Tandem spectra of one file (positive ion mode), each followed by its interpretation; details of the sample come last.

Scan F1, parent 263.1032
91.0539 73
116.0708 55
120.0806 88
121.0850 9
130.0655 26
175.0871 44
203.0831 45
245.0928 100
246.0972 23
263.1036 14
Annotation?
[M+H]+ of C13H14N2O4; a weak lead is O=C(O)CC1NC(=O)C(Cc2ccccc2)NC1=O or something close to it. Likely class: Carboxylic acids and derivatives. Estimated probability 0.65. RT 163 s.
Ranked candidates for C13H14N2O4 [M+H]+: O=C(O)CC1NC(=O)C(Cc2ccccc2)NC1=O 0.65 | 6-amino-3-benzyl-1,4-oxazocane-2,5,8-trione, NC1CC(=O)OC(=O)C(Cc2ccccc2)NC1=O 0.06 | not listed 0.29
Peak assignments: 263.1036 C13H15N2O4+ precursor | 245.0928 C13H13N2O3+ loss of H2O | 175.0871 C10H11N2O+ loss of C3H4O3 | 130.0655 C9H8N+ | 120.0806 C8H10N+ | 116.0708 C5H10NO2+ | 91.0539 C7H7+

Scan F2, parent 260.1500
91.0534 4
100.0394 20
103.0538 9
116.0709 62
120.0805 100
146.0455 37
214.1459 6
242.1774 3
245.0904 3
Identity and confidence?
Ion C12H22NO5+, likely [M+H]+ of C12H21NO5; structure open. Likely class: Carboxylic acids and derivatives. Estimated probability 0.87. RT 164 s.
Peak assignments: 146.0455 C5H8NO4+ | 120.0805 C8H10N+ | 116.0709 C5H10NO2+ | 103.0538 C8H7+ | 100.0394 C4H6NO2+ | 91.0534 C7H7+

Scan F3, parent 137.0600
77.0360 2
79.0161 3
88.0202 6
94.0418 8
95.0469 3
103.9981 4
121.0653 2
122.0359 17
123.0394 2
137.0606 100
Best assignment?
Ion C8H9O2+, likely [M+H]+ of C8H8O2; structure open. Estimated probability 0.85. RT 164 s.
Ranked candidates for C8H8O2 [M+H]+: Anisaldehyde, COc1ccc(C=O)cc1 0.09 | 4-methoxycyclohepta-2,4,6-trien-1-one, COc1cccc(=O)cc1 0.04 | 1,3-dimethoxycyclohexa-1,3-dien-5-yne, COc1c#ccc(OC)c1 0.03 | not listed 0.84
Peak assignments: 137.0606 C8H9O2+ precursor | 122.0359 C7H6O2+• | 94.0418 C6H6O+•

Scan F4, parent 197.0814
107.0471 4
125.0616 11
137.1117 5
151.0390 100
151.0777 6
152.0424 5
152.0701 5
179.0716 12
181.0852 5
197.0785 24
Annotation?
Tentatively beta-Hydroxypropiovanillone, COc1cc(C(=O)CCO)ccc1O (C10H12O4, [M+H]+). Likely class: Organooxygen compounds. This scan alone may not settle the call. Estimated probability 0.54. RT 166 s.
Ranked candidates for C10H12O4 [M+H]+: beta-Hydroxypropiovanillone, COc1cc(C(=O)CCO)ccc1O 0.54 | 3-hydroxy-1-(3-hydroxy-4-methoxyphenyl)propan-1-one, COc1ccc(C(=O)CCO)cc1O 0.03 | not listed 0.43
Peak assignments: 151.0390 C8H7O3+ loss of C2H6O

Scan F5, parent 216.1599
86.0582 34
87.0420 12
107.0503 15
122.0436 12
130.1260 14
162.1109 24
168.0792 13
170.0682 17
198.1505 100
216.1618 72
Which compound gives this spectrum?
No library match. Formula: undetermined. RT 166 s.

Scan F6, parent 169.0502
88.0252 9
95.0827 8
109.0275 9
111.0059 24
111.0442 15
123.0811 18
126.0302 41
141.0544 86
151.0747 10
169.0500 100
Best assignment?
Ion C8H9O4+, likely [M+H]+ of C8H8O4; structure open. RT 166 s.

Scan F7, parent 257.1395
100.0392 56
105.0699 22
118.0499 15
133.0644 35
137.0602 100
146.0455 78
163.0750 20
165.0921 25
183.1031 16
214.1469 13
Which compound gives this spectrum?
Best ion formula, uncertain: C13H21O5+. This scan alone may not settle the call. Estimated probability 0.80. RT 167 s.
Peak assignments: 165.0921 C10H13O2+ loss of C3H8O3 | 163.0750 C10H11O2+ loss of C3H10O3 | 137.0602 C8H9O2+ | 133.0644 C9H9O+ | 105.0699 C8H9+

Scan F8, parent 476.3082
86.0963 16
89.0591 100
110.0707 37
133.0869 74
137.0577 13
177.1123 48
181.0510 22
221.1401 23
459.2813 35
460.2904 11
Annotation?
[M+NH4]+ of C20H42O11, probably decaethylene glycol, OCCOCCOCCOCCOCCOCCOCCOCCOCCOCCO. Likely class: Organooxygen compounds. Estimated probability 0.83. RT 168 s.
Ranked candidates for C20H42O11 [M+NH4]+: decaethylene glycol, OCCOCCOCCOCCOCCOCCOCCOCCOCCOCCO 0.83 | COC(COCCOCCOCCOCCOCCOCCOCCOCCO)OC 0.04 | not listed 0.13
Peak assignments: 459.2813 C20H43O11+ loss of NH3 | 177.1123 C8H17O4+ (piece *CCOCCOCCOCCO) | 133.0869 C6H13O3+ (piece *CCOCCOCCO) | 89.0591 C4H9O2+ (piece *CCOCCO)

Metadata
Organism or sample type: Homo sapiens
Acquired on: maXis
Study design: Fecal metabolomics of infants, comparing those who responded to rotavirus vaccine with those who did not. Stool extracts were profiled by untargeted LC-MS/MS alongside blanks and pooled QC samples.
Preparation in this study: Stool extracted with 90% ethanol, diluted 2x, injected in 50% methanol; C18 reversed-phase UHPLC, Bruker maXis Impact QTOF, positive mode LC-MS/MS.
This injection: material: stool; cesarean delivery: No; extract: 90% ethanol; treatment: antibiotic use: <1 week; clinical group: rotavirus vaccine responder
Title: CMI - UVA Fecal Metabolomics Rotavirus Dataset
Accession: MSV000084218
